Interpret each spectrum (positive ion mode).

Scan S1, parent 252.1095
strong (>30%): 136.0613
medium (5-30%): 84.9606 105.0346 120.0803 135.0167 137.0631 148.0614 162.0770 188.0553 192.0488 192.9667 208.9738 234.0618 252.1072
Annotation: Ion C10H14N5O3+, likely [M+H]+ of C10H13N5O3; structure open. Retention time: 0.8 min.
Candidates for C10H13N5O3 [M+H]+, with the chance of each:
- 0.10 cordycepin, Nc1ncnc2c1ncn2C1OC(CO)CC1O
- 0.05 Oxetanocin A, Nc1ncnc2c1ncn2C1OC(CO)C1CO
- 0.03 5'-deoxyadenosine, CC1OC(n2cnc3c(N)ncnc32)C(O)C1O
- 0.82 none of these

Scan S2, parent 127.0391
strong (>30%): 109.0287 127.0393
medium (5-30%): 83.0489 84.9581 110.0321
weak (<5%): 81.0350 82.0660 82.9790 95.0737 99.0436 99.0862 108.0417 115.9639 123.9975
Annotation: Mass differences fit H2O to 109.0287, CO2 to 83.0489. Ion formula C6H7O3+; adduct and structure open. This scan alone may not settle the call. Retention time: 0.7 min.

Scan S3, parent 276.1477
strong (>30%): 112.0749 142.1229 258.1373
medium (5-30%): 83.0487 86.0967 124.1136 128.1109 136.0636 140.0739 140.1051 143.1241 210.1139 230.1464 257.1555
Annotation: Mass differences fit H2O to 258.1373. Small ions: 142.1229 C8H16NO+, 86.0967 C5H12N+. No formula scored well. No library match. Retention time: 0.7 min.

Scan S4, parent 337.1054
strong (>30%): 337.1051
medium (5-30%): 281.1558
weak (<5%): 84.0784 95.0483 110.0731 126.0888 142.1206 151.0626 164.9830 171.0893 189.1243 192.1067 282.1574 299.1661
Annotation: Ion formula C18H18NaO5+; adduct and structure open. Another ion of the same compound would help confirm this. Retention time: 0.8 min.

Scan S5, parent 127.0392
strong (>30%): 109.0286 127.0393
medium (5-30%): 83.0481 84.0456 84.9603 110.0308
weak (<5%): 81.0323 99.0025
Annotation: Mass differences fit H2O to 109.0286, CO2 to 83.0481. Ion formula C6H7O3+; adduct and structure open. This scan alone may not settle the call. Retention time: 0.6 min.

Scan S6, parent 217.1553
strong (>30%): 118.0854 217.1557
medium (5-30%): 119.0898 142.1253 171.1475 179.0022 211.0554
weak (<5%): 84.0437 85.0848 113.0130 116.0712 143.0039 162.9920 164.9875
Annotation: Ion C10H21N2O3+, likely [M+H]+ of C10H20N2O3; structure open. Retention time: 0.8 min.

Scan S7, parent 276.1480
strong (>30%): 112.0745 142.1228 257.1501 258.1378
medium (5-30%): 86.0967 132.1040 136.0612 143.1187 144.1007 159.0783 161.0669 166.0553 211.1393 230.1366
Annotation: Small ions: 142.1228 C8H16NO+, 86.0967 C5H12N+. Commonly read as 86.0967 (leucine or isoleucine immonium), though other structures fit. No formula scored well. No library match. Retention time: 0.8 min.

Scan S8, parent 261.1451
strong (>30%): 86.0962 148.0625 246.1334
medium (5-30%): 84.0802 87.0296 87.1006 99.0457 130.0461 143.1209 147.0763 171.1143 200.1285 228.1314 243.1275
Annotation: Ion C11H21N2O5+, likely [M+H]+ of C11H20N2O5; structure open. Likely class: Carboxylic acids and derivatives. Retention time: 0.7 min.

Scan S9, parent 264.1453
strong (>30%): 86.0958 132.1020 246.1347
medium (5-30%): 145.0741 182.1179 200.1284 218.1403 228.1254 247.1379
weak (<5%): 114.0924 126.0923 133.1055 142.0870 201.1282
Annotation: Mass differences fit H2O to 246.1347, CH2O2 + H2O to 200.1284, C5H8O4 to 132.1020. Ion C11H22NO6+, likely [M+H]+ of C11H21NO6; structure open. This scan alone may not settle the call. Retention time: 0.6 min.

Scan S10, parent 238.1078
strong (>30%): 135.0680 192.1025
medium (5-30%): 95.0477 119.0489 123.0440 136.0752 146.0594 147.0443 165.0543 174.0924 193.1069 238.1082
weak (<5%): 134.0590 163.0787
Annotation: Mass differences fit CH2O2 to 192.1025. Tentatively 3-(4-hydroxyphenyl)-2-(2-oxopropylamino)propanoic acid, CC(=O)CNC(Cc1ccc(O)cc1)C(=O)O (C12H15NO4, [M+H]+). Retention time: 0.7 min.
Candidates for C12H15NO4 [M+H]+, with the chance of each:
- 0.64 3-(4-hydroxyphenyl)-2-(2-oxopropylamino)propanoic acid, CC(=O)CNC(Cc1ccc(O)cc1)C(=O)O
- 0.36 none of these

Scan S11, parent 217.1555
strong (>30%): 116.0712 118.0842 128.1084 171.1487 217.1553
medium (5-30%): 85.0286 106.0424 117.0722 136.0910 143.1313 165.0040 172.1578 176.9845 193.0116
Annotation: Mass differences fit CH2O2 to 171.1487. Ion formula C10H21N2O3+; adduct and structure open. This scan alone may not settle the call. Retention time: 0.8 min.

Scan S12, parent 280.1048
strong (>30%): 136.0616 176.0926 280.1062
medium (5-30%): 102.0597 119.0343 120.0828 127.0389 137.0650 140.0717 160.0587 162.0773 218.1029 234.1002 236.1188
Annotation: Small ions: 162.0773 C7H8N5+, 136.0616 C5H6N5+, 127.0389 C6H7O3+. Commonly read as 136.0616 (protonated adenine), though other structures fit. Tentative formulas, best first: C11H14N5O4+, score 0.83. If right, neutral C11H13N5O4, [M+H]+. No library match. Retention time: 0.8 min.

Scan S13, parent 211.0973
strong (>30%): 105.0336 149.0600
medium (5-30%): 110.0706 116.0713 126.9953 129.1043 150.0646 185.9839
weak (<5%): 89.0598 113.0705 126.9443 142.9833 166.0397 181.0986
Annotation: [M+H]+ of C11H14O4, probably 2-(2-Hydroxyethoxy)ethyl benzoate, O=C(OCCOCCO)c1ccccc1. Likely class: Benzene and substituted derivatives. This scan alone may not settle the call. Retention time: 0.7 min.
Candidates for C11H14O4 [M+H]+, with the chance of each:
- 0.77 2-(2-Hydroxyethoxy)ethyl benzoate, O=C(OCCOCCO)c1ccccc1
- 0.23 none of these

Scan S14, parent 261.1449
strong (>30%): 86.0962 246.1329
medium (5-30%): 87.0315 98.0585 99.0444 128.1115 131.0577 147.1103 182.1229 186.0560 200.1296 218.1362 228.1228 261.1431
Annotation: Tentatively Leu-Glu, CC(C)CC(N)C(=O)NC(CCC(=O)O)C(=O)O or a related isomer (C11H20N2O5, [M+H]+). Likely class: Carboxylic acids and derivatives. Retention time: 0.7 min.

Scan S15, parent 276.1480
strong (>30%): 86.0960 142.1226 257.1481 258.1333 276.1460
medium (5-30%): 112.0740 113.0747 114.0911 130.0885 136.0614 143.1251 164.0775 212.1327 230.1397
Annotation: Mass differences fit C6H10O4 to 130.0885. Small ions: 142.1226 C8H16NO+, 114.0911 C6H12NO+, 86.0960 C5H12N+. Commonly read as 86.0960 (leucine or isoleucine immonium), though other structures fit. No formula scored well. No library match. Retention time: 0.7 min.

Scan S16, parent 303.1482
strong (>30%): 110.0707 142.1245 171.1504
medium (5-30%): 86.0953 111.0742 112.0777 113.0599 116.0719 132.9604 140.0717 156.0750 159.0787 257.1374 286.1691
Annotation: Small ions: 113.0599 C6H9O2+, 110.0707 C5H8N3+. Commonly read as 110.0707 (histidine immonium), though other structures fit. No formula scored well. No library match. Retention time: 0.8 min.

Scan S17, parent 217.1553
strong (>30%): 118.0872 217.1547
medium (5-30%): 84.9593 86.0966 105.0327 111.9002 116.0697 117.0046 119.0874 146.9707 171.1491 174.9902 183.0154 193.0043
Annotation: Mass differences fit CH2O2 to 171.1491. Best ion formula, uncertain: C10H21N2O3+. This scan alone may not settle the call. Retention time: 0.8 min.

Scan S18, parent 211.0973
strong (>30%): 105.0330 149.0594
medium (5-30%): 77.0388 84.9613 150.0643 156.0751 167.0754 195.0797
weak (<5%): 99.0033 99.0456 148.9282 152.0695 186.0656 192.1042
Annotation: [M+H]+ of C11H14O4, probably 2-(2-Hydroxyethoxy)ethyl benzoate, O=C(OCCOCCO)c1ccccc1. Likely class: Benzene and substituted derivatives. This scan alone may not settle the call. Retention time: 0.7 min.
Candidates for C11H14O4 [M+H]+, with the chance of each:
- 0.77 2-(2-Hydroxyethoxy)ethyl benzoate, O=C(OCCOCCO)c1ccccc1
- 0.23 none of these

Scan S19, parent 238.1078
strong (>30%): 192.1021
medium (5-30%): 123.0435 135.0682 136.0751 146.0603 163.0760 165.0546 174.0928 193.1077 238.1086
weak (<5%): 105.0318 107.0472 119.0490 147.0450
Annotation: Mass differences fit CH2O2 to 192.1021. Tentatively 3-(4-hydroxyphenyl)-2-(2-oxopropylamino)propanoic acid, CC(=O)CNC(Cc1ccc(O)cc1)C(=O)O (C12H15NO4, [M+H]+). Likely class: Carboxylic acids and derivatives. Retention time: 0.7 min.
Candidates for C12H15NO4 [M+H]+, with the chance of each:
- 0.64 3-(4-hydroxyphenyl)-2-(2-oxopropylamino)propanoic acid, CC(=O)CNC(Cc1ccc(O)cc1)C(=O)O
- 0.36 none of these

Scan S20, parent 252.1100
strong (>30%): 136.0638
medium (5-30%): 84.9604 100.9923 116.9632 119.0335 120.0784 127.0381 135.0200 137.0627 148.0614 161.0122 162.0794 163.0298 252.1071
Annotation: Ion C10H14N5O3+, likely [M+H]+ of C10H13N5O3; structure open. Retention time: 0.8 min.
Candidates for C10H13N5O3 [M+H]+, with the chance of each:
- 0.10 cordycepin, Nc1ncnc2c1ncn2C1OC(CO)CC1O
- 0.04 5'-deoxyadenosine, CC1OC(n2cnc3c(N)ncnc32)C(O)C1O
- 0.04 Oxetanocin A, Nc1ncnc2c1ncn2C1OC(CO)C1CO
- 0.82 none of these

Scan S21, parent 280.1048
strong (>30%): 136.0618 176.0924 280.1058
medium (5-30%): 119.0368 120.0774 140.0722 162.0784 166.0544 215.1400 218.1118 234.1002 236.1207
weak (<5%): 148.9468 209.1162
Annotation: Small ions: 136.0618 C5H6N5+. Commonly read as 136.0618 (protonated adenine), though other structures fit. Tentative formulas, best first: C11H14N5O4+, score 0.52. If right, neutral C11H13N5O4, [M+H]+. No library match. Retention time: 0.8 min.

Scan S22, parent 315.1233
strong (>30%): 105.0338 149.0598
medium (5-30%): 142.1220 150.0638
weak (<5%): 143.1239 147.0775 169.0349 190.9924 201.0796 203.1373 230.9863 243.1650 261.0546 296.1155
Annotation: [M+H]+ of C18H18O5, probably Diethylene glycol dibenzoate, O=C(OCCOCCOC(=O)c1ccccc1)c1ccccc1. This scan alone may not settle the call. Retention time: 0.7 min.
Candidates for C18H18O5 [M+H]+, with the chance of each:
- 0.87 Diethylene glycol dibenzoate, O=C(OCCOCCOC(=O)c1ccccc1)c1ccccc1
- 0.13 none of these

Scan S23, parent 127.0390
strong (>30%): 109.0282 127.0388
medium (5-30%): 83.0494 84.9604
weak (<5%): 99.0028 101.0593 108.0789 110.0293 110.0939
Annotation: Mass differences fit H2O to 109.0282, CO2 to 83.0494. Ion formula C6H7O3+; adduct and structure open. This scan alone may not settle the call. Retention time: 0.6 min.

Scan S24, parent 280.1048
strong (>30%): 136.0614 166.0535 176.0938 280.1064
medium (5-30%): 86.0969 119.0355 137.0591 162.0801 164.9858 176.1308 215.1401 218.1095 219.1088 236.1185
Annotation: Small ions: 136.0614 C5H6N5+, 86.0969 C5H12N+. Commonly read as 136.0614 (protonated adenine), though other structures fit. No formula scored well. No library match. Retention time: 0.7 min.

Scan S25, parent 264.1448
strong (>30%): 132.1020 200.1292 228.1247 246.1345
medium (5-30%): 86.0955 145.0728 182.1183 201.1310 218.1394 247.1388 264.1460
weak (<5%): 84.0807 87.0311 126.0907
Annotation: Mass differences fit H2O to 246.1345, CH2O2 to 218.1394, C5H8O4 to 132.1020. Ion C11H22NO6+, likely [M+H]+ of C11H21NO6; structure open. Retention time: 0.6 min.

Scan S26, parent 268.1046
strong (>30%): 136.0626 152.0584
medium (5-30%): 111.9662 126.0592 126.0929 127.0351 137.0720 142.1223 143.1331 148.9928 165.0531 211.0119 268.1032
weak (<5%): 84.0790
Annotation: Mass differences fit C5H8O4 to 136.0626. Tentatively Adenosine, Nc1ncnc2c1ncn2C1OC(CO)C(O)C1O or a related isomer (C10H13N5O4, [M+H]+). Retention time: 0.8 min.

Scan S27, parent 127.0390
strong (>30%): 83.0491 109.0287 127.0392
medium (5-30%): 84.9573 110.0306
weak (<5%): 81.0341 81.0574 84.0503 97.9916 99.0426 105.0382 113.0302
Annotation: Mass differences fit H2O to 109.0287, CO2 to 83.0491. Ion formula C6H7O3+; adduct and structure open. This scan alone may not settle the call. Retention time: 0.6 min.

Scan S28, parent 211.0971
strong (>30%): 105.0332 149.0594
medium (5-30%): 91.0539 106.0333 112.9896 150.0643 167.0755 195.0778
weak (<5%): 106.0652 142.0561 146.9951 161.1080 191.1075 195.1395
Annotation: [M+H]+ of C11H14O4, probably 2-(2-Hydroxyethoxy)ethyl benzoate, O=C(OCCOCCO)c1ccccc1. Likely class: Benzene and substituted derivatives. This scan alone may not settle the call. Retention time: 0.7 min.
Candidates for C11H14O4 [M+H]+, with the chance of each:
- 0.77 2-(2-Hydroxyethoxy)ethyl benzoate, O=C(OCCOCCO)c1ccccc1
- 0.23 none of these

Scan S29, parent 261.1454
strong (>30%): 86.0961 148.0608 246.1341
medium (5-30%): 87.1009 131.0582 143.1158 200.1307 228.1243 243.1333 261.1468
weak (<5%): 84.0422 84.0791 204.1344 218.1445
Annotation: Ion C11H21N2O5+, likely [M+H]+ of C11H20N2O5; structure open. Likely class: Carboxylic acids and derivatives. Retention time: 0.7 min.

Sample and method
Source: Homo sapiens
Mass spectrometer: maXis
Recent antibiotic use: <1 month
Material: stool
Extract: ethanol extraction
Clinical group: rotavirus vaccine non-responder
Title: CMI - UVA Fecal Metabolomics 10.11.2018
Repository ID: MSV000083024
